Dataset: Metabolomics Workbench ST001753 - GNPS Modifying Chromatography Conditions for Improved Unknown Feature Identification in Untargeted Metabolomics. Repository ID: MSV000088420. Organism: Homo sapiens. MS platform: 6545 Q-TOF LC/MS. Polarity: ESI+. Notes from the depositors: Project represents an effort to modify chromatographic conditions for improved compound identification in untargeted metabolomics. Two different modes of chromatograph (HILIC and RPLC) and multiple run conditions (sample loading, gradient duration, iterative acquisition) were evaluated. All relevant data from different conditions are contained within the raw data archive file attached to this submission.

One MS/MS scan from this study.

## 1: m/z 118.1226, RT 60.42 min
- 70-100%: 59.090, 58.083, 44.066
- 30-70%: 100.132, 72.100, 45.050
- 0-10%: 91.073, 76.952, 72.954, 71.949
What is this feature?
Composition C6H16NO+; not identified further. This scan alone may not settle the call. Much of the strong signal is not assigned to this ion.
